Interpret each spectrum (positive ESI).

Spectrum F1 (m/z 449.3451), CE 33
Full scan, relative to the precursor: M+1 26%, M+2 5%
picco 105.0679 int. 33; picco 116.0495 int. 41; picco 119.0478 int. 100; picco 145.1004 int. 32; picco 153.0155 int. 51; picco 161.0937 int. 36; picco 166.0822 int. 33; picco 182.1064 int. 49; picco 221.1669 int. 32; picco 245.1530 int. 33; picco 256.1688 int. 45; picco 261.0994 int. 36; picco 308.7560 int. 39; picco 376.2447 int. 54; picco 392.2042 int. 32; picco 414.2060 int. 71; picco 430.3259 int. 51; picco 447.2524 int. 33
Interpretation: Low-mass fragments fit 145.1004 C11H13+, 116.0495 C8H6N+. No confident formula. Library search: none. Observed at 352 s.

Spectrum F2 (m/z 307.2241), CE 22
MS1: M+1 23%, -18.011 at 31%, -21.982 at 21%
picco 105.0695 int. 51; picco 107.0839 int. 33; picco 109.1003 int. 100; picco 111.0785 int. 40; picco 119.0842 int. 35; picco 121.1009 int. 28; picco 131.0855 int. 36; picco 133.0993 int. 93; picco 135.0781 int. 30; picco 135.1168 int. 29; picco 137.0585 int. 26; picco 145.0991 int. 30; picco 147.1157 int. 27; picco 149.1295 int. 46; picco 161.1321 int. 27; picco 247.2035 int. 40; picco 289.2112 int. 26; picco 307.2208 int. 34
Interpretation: Ion formula probably C19H31O3+. Much of the strong signal is not assigned to this ion. Observed at 449 s.

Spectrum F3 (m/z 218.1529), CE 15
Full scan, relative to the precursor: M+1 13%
picco 108.0874 int. 1; picco 109.0982 int. 1; picco 111.1142 int. 1; picco 121.0996 int. 1; picco 143.0726 int. 1; picco 149.0947 int. 1 C10H13O+ (loss of C4H7N); picco 157.0965 int. 1; picco 170.0950 int. 2 C12H12N+ (loss of C2H8O); picco 171.1015 int. 2; picco 184.1093 int. 2; picco 185.1186 int. 2; picco 186.1255 int. 1; picco 187.1348 int. 4 C13H17N+•; picco 188.1472 int. 1; picco 189.0224 int. 1; picco 200.1420 int. 22 C14H18N+ (loss of H2O); picco 201.1436 int. 4; picco 218.1526 int. 100 C14H20NO+ (precursor)
Interpretation: Ion formula C14H20NO+; adduct and structure open. This scan alone may not settle the call. Estimated probability 0.95. Observed at 403 s.

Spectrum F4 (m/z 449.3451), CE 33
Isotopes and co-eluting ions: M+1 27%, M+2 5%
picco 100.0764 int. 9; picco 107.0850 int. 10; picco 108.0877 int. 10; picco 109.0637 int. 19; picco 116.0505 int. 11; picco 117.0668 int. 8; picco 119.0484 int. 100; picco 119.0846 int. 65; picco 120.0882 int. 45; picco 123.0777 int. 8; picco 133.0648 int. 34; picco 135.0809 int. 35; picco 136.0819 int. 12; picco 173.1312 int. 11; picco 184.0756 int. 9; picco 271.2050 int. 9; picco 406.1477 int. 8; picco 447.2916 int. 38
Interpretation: Low-mass fragments fit 173.1312 C13H17+, 119.0846 C9H11+, 107.0850 C8H11+. No confident formula. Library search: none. Observed at 387 s.

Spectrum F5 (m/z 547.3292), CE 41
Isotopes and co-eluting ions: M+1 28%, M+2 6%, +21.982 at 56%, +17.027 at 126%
picco 102.0903 int. 6; picco 105.0318 int. 14; picco 117.0547 int. 6 C5H9O3+; picco 119.0819 int. 9; picco 124.1118 int. 8; picco 132.0616 int. 5; picco 133.0619 int. 6; picco 133.0846 int. 100 C6H13O3+; picco 158.9011 int. 5; picco 184.9224 int. 5; picco 220.1119 int. 6; picco 246.0708 int. 14 C10H14O7+•; picco 249.9969 int. 12; picco 263.1008 int. 5; picco 283.1614 int. 10; picco 312.9858 int. 9; picco 328.9692 int. 9; picco 509.4229 int. 6
Interpretation: [M+H]+ of C24H50O13; a weak lead is dodecaethylene glycol, OCCOCCOCCOCCOCCOCCOCCOCCOCCOCCOCCOCCO or something close to it. Another ion of the same compound would help confirm this. Estimated probability 0.54. Observed at 403 s.

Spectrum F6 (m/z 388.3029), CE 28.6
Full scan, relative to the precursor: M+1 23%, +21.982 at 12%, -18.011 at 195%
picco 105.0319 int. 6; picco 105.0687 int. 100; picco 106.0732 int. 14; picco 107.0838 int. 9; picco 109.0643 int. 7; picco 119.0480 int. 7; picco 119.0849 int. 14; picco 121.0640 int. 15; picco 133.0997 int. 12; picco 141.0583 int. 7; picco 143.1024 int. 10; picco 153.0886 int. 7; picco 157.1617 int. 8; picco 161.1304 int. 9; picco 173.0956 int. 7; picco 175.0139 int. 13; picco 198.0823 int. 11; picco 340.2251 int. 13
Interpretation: Low-mass fragments fit 133.0997 C10H13+, 121.0640 C8H9O+, 119.0849 C9H11+, 109.0643 C7H9O+, 105.0687 C8H9+. Formula candidates: C21H42NO5+, score 0.42. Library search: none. Observed at 449 s.

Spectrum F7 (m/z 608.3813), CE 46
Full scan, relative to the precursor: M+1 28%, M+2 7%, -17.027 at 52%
picco 103.0355 int. 18; picco 109.0638 int. 53 C7H9O+; picco 117.0535 int. 24 C5H9O3+; picco 133.0848 int. 100 C6H13O3+; picco 174.0890 int. 28; picco 177.1093 int. 45; picco 192.0992 int. 24; picco 195.0649 int. 58 C10H11O4+; picco 227.1118 int. 44 C8H19O7+; picco 260.1164 int. 40; picco 261.1429 int. 6; picco 306.2024 int. 23; picco 367.8212 int. 12; picco 395.0234 int. 44; picco 400.9576 int. 10; picco 406.2530 int. 14; picco 434.7414 int. 13; picco 507.3107 int. 22
Interpretation: Tentatively HO-PEG13-OH, OCCOCCOCCOCCOCCOCCOCCOCCOCCOCCOCCOCCOCCO (C26H54O14, [M+NH4]+). This scan alone may not settle the call. Estimated probability 0.66. Observed at 418 s.
Ranked candidates for C26H54O14 [M+NH4]+: 0.66 HO-PEG13-OH, OCCOCCOCCOCCOCCOCCOCCOCCOCCOCCOCCOCCOCCO; 0.34 none of these

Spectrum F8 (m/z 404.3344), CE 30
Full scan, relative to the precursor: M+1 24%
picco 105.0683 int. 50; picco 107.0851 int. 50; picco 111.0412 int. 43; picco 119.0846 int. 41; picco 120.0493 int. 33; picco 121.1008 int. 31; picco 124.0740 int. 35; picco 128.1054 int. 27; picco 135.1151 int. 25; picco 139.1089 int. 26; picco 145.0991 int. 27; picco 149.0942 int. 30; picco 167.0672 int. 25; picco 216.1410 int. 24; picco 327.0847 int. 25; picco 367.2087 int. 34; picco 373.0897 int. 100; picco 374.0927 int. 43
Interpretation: Low-mass fragments fit 121.1008 C9H13+, 119.0846 C9H11+, 107.0851 C8H11+. No confident formula. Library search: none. Observed at 451 s.

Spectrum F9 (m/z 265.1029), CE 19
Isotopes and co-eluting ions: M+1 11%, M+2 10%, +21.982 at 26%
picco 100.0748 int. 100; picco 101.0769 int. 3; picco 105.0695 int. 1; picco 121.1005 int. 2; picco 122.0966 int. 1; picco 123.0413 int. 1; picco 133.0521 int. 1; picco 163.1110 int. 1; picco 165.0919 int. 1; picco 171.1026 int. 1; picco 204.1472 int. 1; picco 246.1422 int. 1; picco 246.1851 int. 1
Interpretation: Formula candidates: C10H21N2O2S2+, score 0.09. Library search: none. Observed at 348 s.

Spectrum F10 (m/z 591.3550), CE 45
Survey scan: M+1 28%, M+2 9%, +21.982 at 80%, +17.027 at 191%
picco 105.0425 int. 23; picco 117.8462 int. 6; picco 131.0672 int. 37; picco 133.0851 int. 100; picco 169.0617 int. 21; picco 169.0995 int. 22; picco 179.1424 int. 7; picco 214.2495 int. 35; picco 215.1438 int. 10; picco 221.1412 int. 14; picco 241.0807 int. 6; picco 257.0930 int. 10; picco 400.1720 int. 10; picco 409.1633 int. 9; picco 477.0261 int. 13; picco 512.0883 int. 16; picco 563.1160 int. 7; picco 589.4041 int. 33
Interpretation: Ion formula probably C26H55O14+. Another ion of the same compound would help confirm this. Much of the strong signal is not assigned to this ion. Observed at 419 s.

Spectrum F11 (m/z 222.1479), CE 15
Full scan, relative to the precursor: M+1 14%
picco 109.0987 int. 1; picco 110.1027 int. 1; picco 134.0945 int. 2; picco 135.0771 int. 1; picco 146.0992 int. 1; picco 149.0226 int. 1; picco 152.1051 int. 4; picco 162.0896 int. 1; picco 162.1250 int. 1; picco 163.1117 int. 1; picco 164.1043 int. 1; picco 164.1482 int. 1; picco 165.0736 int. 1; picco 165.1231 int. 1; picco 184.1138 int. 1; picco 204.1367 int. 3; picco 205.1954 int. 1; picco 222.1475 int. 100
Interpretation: Ion formula probably C13H20NO2+. This scan alone may not settle the call. Observed at 338 s.

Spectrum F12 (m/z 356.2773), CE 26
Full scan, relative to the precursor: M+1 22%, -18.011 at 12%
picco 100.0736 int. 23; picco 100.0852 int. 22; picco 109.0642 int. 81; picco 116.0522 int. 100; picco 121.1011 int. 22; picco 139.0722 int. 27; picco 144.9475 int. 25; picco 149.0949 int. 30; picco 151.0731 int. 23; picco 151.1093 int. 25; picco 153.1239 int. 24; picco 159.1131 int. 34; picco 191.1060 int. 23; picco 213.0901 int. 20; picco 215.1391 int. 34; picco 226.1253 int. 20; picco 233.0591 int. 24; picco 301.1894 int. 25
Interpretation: Ion formula probably C20H38NO4+. Much of the strong signal is not assigned to this ion. Observed at 403 s.

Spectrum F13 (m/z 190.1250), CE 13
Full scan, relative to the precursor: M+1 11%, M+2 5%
picco 105.0699 int. 2; picco 106.0623 int. 1; picco 107.0853 int. 2 C8H11+ (loss of CH9NOS); picco 119.0839 int. 3; picco 120.0895 int. 1; picco 121.1013 int. 6 C9H13+ (loss of H7NOS); picco 122.0300 int. 1; picco 122.1067 int. 2; picco 133.0520 int. 1; picco 134.0625 int. 38 C5H12NOS+ (loss of C4H8); picco 134.0990 int. 1; picco 135.0641 int. 1; picco 135.1147 int. 16; picco 145.0987 int. 2; picco 148.0760 int. 3; picco 149.0204 int. 1; picco 149.1331 int. 1; picco 190.1250 int. 100 C9H20NOS+ (precursor)
Interpretation: Ion formula probably C9H20NOS+. This spectrum alone may not be enough to confirm it. Estimated probability 0.70. Observed at 390 s.

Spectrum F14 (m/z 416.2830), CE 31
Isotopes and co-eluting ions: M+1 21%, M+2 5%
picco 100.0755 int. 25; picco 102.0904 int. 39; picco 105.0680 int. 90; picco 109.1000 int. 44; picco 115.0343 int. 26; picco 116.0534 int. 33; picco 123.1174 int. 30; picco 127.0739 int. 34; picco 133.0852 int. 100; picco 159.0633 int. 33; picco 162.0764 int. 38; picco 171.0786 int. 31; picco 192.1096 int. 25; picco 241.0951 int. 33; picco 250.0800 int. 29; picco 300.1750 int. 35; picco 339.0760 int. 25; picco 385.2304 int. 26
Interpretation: Low-mass fragments fit 162.0764 C7H8N5+, 133.0852 C6H13O3+, 109.1000 C8H13+, 100.0755 C5H10NO+. Possible markers: 133.0852 (polyethylene glycol unit). No confident formula. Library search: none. Observed at 342 s.

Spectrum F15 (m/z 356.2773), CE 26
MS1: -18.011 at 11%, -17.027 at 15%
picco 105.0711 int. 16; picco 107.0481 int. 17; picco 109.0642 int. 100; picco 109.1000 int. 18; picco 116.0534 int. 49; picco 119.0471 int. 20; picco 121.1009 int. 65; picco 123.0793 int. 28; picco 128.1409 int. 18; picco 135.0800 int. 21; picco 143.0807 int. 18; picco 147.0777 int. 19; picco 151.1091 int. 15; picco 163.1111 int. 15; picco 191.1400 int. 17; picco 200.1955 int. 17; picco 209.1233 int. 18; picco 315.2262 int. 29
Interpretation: Ion formula probably C20H38NO4+. Much of the strong signal is not assigned to this ion. Observed at 451 s.

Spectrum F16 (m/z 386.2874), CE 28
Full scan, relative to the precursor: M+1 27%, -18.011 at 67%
picco 101.0586 int. 19 C5H9O2+; picco 102.0895 int. 10; picco 105.0686 int. 87 C8H9+; picco 119.0481 int. 9 C8H7O+; picco 123.0820 int. 7; picco 123.1153 int. 6 C9H15+; picco 125.0935 int. 7; picco 133.0998 int. 11 C10H13+; picco 137.0946 int. 10 C9H13O+; picco 147.1155 int. 10 C11H15+; picco 175.0145 int. 100; picco 181.1246 int. 6; picco 192.0761 int. 8; picco 193.0890 int. 9; picco 209.1184 int. 6; picco 275.0646 int. 10; picco 330.1060 int. 6; picco 331.1281 int. 14
Interpretation: Ion formula probably C21H40NO5+. Another ion of the same compound would help confirm this. Estimated probability 0.54. Observed at 406 s.

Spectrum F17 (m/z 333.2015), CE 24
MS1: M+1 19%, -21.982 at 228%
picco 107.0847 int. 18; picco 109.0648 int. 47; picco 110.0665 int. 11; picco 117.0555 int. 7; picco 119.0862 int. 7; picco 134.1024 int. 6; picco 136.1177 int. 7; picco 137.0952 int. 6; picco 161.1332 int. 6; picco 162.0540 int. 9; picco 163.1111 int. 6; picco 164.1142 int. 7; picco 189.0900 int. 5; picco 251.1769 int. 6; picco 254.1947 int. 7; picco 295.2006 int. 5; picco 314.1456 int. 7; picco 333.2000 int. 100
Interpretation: Low-mass fragments fit 163.1111 C11H15O+, 137.0952 C9H13O+, 109.0648 C7H9O+, 107.0847 C8H11+. No confident formula. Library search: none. Observed at 419 s.

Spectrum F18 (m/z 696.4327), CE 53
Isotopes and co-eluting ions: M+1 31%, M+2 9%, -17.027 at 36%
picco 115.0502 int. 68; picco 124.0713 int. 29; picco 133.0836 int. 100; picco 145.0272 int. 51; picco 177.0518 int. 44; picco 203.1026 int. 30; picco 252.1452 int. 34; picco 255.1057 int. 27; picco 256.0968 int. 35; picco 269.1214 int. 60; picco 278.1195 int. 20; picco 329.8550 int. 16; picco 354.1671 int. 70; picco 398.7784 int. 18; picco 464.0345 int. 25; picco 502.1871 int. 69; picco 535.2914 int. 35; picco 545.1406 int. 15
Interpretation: Ion formula probably C30H66NO16+. This scan alone may not settle the call. Much of the strong signal is not assigned to this ion. Observed at 442 s.

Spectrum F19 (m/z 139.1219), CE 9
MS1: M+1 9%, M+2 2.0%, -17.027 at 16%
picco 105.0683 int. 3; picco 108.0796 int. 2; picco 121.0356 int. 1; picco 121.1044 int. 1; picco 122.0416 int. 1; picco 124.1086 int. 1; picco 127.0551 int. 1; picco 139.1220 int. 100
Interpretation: Precursor loses CH5N to 108.0796. Low-mass fragments fit 108.0796 C7H10N+. No confident formula. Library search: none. Observed at 400 s.

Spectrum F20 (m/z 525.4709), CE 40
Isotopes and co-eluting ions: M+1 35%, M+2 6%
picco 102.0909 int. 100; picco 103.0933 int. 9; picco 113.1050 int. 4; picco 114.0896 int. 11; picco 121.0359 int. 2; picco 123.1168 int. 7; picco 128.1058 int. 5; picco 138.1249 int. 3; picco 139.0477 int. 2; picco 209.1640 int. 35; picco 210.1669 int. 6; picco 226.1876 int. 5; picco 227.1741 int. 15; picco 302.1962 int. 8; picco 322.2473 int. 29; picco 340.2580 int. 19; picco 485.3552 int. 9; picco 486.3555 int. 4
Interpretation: Low-mass fragments fit 123.1168 C9H15+, 102.0909 C5H12NO+. Formula candidates: C30H61N4O3+, score 0.15. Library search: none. Observed at 334 s.

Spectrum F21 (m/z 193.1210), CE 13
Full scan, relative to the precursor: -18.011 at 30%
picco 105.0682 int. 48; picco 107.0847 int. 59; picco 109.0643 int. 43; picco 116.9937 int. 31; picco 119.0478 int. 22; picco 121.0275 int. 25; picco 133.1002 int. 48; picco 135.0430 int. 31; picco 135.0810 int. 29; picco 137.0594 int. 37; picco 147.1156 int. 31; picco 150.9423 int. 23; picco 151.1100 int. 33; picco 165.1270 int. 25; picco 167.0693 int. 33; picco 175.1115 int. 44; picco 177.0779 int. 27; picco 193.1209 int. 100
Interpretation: Precursor loses H2O to 175.1115, C2H2O to 151.1100, C4H8 to 137.0594, C2H4O2 to 133.1002. Low-mass fragments fit 165.1270 C11H17O+, 147.1156 C11H15+, 137.0594 C8H9O2+, 133.1002 C10H13+, 109.0643 C7H9O+, 107.0847 C8H11+. No confident formula. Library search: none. Observed at 335 s.

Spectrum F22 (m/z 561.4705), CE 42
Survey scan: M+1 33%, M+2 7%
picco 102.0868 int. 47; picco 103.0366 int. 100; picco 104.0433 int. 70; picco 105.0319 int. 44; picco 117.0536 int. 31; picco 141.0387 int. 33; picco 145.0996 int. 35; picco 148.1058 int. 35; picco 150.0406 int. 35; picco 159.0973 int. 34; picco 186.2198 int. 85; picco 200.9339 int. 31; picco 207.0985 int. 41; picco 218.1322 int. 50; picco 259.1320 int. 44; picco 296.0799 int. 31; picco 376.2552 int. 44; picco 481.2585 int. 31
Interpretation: Low-mass fragments fit 145.0996 C11H13+, 117.0536 C5H9O3+. No confident formula. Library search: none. Observed at 387 s.

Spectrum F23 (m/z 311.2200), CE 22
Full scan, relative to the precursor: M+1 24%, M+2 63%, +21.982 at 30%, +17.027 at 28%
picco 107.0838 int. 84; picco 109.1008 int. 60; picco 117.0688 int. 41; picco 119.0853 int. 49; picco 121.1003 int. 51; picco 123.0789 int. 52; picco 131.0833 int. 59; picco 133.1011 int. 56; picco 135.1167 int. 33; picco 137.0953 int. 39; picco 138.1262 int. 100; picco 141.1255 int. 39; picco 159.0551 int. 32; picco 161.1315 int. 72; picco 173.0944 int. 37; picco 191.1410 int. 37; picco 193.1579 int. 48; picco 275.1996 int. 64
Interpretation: Ion formula probably C18H31O4+. Observed at 401 s.

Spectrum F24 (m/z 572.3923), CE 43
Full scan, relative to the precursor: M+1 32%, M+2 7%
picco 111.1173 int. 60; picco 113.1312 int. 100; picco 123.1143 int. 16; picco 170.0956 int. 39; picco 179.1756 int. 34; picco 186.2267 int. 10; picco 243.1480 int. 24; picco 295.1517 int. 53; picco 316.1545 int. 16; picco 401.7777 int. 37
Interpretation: Low-mass fragments fit 170.0956 C12H12N+, 113.1312 C8H17+. No confident formula. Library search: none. Observed at 344 s.

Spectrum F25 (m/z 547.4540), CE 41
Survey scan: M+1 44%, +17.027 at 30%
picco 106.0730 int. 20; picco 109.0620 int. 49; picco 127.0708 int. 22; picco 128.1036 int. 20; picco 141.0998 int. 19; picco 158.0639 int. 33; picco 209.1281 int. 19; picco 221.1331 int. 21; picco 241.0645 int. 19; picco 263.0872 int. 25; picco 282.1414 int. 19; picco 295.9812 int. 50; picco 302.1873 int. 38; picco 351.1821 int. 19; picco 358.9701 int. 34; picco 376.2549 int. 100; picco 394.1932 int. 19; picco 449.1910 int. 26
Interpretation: No confident formula. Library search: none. Observed at 356 s.

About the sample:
Source: Homo sapiens
Mass spectrometer: Agilent 6550 QTOF
Clinical group: unexplained infertility
Material: follicular fluid
Method: RPLC positive mode
Sample: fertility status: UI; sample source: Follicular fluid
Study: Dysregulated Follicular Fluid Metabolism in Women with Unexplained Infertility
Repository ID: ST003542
